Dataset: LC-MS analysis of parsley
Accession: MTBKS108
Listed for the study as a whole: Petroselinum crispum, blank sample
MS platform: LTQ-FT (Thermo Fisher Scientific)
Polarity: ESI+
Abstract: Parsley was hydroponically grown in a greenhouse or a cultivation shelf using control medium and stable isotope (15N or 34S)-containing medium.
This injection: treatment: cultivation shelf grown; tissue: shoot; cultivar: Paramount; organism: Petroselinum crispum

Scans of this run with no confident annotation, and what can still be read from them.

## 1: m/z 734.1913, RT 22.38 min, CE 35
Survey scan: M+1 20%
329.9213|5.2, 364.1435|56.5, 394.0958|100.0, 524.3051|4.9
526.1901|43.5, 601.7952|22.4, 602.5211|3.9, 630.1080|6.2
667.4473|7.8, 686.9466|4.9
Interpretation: Candidate ion formulas, none certain: C33H36NO18+ 0.62.

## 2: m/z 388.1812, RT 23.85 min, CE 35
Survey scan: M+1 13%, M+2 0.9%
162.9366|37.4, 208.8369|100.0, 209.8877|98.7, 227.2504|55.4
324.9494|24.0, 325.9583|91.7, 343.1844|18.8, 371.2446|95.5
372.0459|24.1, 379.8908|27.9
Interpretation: Unknown.

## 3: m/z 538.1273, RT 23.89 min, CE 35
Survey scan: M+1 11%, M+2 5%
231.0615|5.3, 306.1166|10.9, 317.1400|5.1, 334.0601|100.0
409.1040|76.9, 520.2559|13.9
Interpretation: Candidate ion formulas, none certain: C26H24N3O8S+ 0.19.

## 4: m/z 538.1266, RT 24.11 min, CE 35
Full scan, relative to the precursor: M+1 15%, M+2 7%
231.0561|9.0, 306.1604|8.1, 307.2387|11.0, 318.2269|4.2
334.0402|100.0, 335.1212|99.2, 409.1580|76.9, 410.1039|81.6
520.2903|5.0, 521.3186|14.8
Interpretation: No confident match or formula.

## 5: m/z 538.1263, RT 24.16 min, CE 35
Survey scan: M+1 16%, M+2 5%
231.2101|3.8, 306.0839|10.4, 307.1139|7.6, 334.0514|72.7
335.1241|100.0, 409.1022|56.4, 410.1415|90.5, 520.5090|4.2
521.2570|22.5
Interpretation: No confident match or formula.

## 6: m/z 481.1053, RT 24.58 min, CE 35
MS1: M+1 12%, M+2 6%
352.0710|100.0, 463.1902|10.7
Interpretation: Candidate ion formulas, none certain: C16H25N4O9S2+ 0.15.

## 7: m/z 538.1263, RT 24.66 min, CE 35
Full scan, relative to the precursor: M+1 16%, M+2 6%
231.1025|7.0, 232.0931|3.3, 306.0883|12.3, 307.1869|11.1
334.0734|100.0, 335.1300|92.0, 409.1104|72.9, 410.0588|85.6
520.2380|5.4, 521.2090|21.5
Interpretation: Unassigned.

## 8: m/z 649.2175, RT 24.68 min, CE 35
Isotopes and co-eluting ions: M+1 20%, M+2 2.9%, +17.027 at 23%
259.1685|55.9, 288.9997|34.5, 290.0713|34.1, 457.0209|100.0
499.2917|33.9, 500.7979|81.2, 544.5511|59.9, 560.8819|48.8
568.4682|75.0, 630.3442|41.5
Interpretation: Best ion formula, uncertain: C24H41O20+. Much of the strong signal is not assigned to this ion.

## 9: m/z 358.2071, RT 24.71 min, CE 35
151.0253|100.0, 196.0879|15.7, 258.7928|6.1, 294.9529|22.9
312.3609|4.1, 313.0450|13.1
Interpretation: Not annotated. The spectrum may be mixed.

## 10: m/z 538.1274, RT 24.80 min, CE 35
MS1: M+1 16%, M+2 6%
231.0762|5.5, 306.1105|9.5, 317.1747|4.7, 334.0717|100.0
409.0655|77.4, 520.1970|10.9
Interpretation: Candidate ion formulas, none certain: C26H24N3O8S+ 0.13.

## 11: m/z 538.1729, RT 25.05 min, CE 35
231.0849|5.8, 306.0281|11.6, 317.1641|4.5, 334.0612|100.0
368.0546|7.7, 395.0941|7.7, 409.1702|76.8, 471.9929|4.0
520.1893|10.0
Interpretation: Likely multiply charged ion. This ion alone may not settle the call. (p = 0.90) The spectrum may be mixed.

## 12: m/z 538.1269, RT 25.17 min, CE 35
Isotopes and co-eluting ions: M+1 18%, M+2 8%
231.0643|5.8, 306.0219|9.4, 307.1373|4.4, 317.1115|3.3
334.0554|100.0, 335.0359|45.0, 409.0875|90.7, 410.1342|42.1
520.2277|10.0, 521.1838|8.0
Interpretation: Candidate ion formulas, none certain: C26H24N3O8S+ 0.12.

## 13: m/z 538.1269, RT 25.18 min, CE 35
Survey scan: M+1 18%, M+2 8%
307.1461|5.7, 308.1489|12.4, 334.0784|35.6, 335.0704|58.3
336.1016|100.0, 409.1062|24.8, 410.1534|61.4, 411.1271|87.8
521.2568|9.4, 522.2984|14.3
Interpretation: Unknown.

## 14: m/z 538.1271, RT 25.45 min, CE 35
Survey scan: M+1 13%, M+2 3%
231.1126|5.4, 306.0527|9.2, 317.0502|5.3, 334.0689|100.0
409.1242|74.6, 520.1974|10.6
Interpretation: Candidate ion formulas, none certain: C26H24N3O8S+ 0.14.

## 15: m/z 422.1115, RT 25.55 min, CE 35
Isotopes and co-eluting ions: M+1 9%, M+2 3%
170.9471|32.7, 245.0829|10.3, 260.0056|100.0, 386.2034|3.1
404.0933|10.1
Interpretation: Candidate ion formulas, none certain: C18H21N3O7P+ 0.40.
